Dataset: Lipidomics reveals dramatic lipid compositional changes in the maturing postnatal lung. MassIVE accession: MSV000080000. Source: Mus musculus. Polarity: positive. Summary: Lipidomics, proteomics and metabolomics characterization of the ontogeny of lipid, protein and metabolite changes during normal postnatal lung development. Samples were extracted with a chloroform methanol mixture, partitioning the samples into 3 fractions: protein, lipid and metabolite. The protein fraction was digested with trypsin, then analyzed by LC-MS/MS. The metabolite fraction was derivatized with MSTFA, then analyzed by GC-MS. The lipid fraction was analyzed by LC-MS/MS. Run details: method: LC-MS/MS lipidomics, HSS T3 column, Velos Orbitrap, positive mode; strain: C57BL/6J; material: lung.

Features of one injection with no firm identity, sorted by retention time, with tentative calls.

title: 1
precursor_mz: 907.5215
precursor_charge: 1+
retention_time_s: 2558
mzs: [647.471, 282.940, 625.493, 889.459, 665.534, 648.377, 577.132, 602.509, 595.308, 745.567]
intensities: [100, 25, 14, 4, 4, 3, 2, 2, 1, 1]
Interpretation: Ion C47H81NaO13P+, likely [M+Na]+ of C47H81O13P; structure open. This scan alone may not settle the call. (p = 0.91)

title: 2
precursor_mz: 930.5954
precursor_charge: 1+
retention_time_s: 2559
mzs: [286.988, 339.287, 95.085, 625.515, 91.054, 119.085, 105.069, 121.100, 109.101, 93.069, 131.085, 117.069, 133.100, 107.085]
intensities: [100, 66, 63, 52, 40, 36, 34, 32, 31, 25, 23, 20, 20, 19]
ann: [null, "C21H39O3+", "C7H11+", null, "C7H7+", "C9H11+", "C8H9+", "C9H13+", "C8H13+", "C7H9+", "C10H11+", "C9H9+", "C10H13+", "C8H11+"]
Interpretation: Tentatively the lipid PI 40:5 (C49H85O13P, [M+NH4]+). (p = 0.51)

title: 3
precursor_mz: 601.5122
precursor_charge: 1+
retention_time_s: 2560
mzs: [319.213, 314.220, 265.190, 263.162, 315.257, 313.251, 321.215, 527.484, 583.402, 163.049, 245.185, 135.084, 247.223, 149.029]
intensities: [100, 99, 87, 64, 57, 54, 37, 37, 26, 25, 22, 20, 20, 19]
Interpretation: Tentative composition C39H69O4+. This scan alone may not settle the call. Some main peaks are unassigned, so the spectrum may be mixed.

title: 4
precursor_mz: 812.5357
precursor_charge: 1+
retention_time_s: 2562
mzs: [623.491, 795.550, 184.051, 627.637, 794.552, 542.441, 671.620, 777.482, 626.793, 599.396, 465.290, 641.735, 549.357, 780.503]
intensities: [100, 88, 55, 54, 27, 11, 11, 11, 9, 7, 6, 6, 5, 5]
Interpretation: Tentative composition C44H79NO10P+. Some main peaks are unassigned, so the spectrum may be mixed.

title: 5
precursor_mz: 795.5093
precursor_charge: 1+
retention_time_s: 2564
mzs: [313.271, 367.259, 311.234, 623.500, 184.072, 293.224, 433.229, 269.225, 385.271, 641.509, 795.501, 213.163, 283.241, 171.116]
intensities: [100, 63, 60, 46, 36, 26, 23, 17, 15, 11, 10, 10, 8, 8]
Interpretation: By mass alone: 171.116 C13H15+.

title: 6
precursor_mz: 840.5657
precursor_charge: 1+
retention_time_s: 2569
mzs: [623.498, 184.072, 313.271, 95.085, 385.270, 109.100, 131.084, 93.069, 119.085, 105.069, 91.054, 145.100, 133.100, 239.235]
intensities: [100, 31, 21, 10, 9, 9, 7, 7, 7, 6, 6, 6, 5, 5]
ann: [null, "C5H15NO4P+", "C19H37O3+", "C7H11+", null, "C8H13+", "C10H11+", "C7H9+", "C9H11+", "C8H9+", "C7H7+", "C11H13+", "C10H13+", "C16H31O+"]
Interpretation: Ion C46H83NO10P+, likely [M+H]+ of C46H82NO10P; structure open. (p = 0.82)

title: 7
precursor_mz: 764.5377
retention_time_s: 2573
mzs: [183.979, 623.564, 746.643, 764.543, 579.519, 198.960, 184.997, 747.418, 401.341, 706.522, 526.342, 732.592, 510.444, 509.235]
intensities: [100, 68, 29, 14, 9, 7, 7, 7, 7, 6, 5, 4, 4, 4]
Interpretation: Tentative composition C40H79NO10P+. (p = 0.59)

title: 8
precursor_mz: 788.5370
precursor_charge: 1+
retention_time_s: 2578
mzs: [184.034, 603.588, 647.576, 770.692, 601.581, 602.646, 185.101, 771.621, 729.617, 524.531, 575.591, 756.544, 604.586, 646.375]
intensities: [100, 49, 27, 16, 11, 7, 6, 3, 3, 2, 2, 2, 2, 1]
ann: ["C8H8O5+•", null, null, null, null, null, null, null, null, null, null, null, null, null]
Interpretation: Tentative composition C42H79NO10P+. This scan alone may not settle the call. (p = 0.75)

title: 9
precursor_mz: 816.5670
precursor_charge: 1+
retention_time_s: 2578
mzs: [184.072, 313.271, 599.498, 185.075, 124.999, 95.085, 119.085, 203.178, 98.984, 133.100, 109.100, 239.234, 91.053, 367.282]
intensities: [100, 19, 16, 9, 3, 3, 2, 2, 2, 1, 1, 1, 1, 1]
ann: ["C5H15NO4P+", "C19H37O3+", "C39H67O4+", null, null, null, null, null, null, null, null, null, null, null]
Interpretation: Likely the lipid PS 38:2 (C44H82NO10P, [M+H]+). (p = 0.90)

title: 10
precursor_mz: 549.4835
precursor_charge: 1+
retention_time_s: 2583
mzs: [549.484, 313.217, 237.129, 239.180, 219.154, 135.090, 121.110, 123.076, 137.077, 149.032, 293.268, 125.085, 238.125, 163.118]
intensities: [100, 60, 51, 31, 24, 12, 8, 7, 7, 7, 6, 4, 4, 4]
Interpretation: Ion formula C35H65O4+; adduct and structure open. This scan alone may not settle the call.

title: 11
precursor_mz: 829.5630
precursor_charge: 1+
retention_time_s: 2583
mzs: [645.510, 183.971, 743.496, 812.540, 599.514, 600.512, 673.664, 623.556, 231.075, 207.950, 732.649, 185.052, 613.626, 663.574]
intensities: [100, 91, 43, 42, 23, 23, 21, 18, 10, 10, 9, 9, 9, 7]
ann: ["C39H70N2O3P+", null, null, "C44H79NO10P+", null, "C42H66NO+", null, "C39H75O5+", null, null, null, null, "C43H81O+", null]
Interpretation: Likely the lipid PC 36:5;O2 (C44H78NO10P, [M+NH4]+). This scan alone may not settle the call. (p = 0.71)

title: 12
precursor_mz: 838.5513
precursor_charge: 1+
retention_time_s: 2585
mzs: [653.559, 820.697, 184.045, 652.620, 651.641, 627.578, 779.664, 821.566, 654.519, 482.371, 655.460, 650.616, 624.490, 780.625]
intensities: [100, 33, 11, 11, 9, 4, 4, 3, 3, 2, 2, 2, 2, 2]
ann: [null, null, "C4H10NO7+", "C41H82NO4+", null, null, null, null, null, null, null, null, null, null]
Interpretation: Tentatively the lipid PC 36:3;O2 (C44H82NO10P, [M+Na]+). This ion alone may not settle the call. (p = 0.66)

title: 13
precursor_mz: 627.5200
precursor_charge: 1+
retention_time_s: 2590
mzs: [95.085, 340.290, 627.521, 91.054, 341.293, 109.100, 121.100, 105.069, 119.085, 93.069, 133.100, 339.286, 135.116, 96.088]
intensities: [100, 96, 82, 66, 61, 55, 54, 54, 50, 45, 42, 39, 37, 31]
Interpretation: Tentative composition C41H69O4+.

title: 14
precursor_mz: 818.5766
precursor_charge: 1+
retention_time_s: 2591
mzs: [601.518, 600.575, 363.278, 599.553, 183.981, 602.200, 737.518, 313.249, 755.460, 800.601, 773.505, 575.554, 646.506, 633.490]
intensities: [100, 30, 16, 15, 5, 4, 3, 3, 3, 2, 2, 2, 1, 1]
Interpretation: Tentative composition C44H83NO10P+. The selected precursor is its M+2 isotope peak. (p = 0.52)

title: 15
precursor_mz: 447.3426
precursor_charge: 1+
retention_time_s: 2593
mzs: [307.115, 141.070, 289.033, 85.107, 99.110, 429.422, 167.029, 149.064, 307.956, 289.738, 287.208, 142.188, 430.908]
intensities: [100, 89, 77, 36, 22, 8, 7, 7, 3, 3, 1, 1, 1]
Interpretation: Tentative composition C28H47O4+. This scan alone may not settle the call. Some main peaks are unassigned, so the spectrum may be mixed.

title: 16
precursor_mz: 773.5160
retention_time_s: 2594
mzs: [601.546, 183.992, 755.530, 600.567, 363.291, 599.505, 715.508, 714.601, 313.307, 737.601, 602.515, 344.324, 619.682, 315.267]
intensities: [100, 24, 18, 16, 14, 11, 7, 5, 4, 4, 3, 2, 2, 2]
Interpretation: Tentative composition C42H76O10P+. The selected precursor is its M+2 isotope peak.

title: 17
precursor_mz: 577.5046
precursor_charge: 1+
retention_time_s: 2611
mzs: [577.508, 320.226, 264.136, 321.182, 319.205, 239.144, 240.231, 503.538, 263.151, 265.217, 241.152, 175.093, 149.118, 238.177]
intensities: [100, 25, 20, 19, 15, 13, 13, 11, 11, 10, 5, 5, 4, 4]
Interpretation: No confident match or formula.

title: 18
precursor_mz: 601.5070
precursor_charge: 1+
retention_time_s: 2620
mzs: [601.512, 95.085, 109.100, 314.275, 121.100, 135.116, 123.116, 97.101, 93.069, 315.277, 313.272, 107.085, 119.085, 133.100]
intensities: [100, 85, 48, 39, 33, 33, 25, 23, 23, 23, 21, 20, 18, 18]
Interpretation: By mass alone: 135.116 C10H15+, 133.100 C10H13+, 123.116 C9H15+, 121.100 C9H13+, 119.085 C9H11+, 109.100 C8H13+, 107.085 C8H11+, 97.101 C7H13+, 95.085 C7H11+, 93.069 C7H9+.

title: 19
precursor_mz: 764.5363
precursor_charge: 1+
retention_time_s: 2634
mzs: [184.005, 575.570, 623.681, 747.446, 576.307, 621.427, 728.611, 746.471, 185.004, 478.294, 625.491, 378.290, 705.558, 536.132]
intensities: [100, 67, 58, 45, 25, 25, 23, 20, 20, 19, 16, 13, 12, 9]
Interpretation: Tentative composition C40H79NO10P+. This scan alone may not settle the call. Some main peaks are unassigned, so the spectrum may be mixed.

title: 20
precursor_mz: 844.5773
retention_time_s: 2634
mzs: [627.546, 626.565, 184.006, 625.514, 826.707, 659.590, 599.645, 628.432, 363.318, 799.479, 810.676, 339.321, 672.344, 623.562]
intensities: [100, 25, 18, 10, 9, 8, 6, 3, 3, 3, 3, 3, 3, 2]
ann: [null, null, null, null, null, "C43H79O4+", null, null, null, null, null, null, null, null]
Interpretation: Tentative composition C49H83NO8P+.

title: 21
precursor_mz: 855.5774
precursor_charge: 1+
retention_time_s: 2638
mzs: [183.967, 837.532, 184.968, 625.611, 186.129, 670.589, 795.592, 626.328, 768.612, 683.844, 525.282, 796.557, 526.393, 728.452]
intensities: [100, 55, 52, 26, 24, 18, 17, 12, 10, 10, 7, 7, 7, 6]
ann: [null, null, "C4H2NaO7+", null, null, null, null, null, null, null, null, null, null, null]
Interpretation: Tentative composition C44H85N2NaO10P+. This ion alone may not settle the call. (p = 0.54)

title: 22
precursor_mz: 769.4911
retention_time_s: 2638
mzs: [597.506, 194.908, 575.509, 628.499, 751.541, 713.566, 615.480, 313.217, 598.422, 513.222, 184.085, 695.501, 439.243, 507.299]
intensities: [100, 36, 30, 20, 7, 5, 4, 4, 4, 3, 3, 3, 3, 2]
ann: ["C36H69O6+", null, null, "C38H69NaO5+•", null, null, null, null, null, null, null, null, null, null]
Interpretation: Tentative composition C40H75NaO10P+.

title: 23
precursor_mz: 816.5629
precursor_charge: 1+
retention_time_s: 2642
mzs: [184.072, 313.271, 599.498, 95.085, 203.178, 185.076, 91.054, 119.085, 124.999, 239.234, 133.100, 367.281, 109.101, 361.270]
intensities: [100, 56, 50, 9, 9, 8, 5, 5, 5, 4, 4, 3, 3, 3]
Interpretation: By mass alone: 119.085 C9H11+, 95.085 C7H11+, 91.054 C7H7+.

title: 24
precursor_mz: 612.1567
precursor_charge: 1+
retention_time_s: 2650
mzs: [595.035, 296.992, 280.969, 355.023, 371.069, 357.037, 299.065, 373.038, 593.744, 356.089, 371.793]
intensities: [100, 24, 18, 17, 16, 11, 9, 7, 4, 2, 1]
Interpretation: Likely siloxane background ion. This scan alone may not settle the call. (p = 0.93)

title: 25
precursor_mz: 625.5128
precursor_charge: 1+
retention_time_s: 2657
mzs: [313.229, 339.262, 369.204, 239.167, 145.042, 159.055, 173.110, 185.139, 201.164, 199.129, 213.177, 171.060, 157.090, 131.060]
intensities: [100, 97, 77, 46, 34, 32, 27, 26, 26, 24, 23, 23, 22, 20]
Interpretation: Ion formula C41H69O4+; adduct and structure open. This scan alone may not settle the call. Some main peaks are unassigned, so the spectrum may be mixed.

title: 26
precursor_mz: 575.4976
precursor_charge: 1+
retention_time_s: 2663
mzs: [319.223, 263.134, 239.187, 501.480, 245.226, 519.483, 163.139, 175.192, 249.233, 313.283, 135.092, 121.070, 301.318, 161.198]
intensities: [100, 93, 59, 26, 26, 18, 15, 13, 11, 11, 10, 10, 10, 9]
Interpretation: Ion formula C37H67O4+; adduct and structure open. This scan alone may not settle the call. Some main peaks are unassigned, so the spectrum may be mixed.

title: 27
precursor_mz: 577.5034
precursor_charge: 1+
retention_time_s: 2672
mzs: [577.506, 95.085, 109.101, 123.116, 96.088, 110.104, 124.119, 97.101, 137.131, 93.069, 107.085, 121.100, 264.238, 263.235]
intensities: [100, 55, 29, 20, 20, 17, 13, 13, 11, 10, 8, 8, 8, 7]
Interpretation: By mass alone: 137.131 C10H17+, 123.116 C9H15+, 121.100 C9H13+, 109.101 C8H13+, 107.085 C8H11+, 97.101 C7H13+, 95.085 C7H11+, 93.069 C7H9+.

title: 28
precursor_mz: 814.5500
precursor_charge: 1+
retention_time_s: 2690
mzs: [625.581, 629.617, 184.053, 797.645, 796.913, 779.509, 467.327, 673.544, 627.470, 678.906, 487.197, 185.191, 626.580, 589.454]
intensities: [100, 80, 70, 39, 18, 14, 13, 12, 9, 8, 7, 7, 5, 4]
ann: [null, "C43H81O2+", null, null, null, null, "C27H48O4P+", null, "C36H68O6P+", null, null, null, null, "C33H66O6P+"]
Interpretation: Tentative composition C44H81NO10P+. This scan alone may not settle the call. (p = 0.70)

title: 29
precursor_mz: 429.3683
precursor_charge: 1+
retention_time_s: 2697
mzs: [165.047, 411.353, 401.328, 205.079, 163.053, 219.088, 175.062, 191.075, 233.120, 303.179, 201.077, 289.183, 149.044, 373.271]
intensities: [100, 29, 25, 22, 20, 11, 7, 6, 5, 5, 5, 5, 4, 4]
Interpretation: Ion formula C29H49O2+; adduct and structure open. This scan alone may not settle the call. Some main peaks are unassigned, so the spectrum may be mixed.
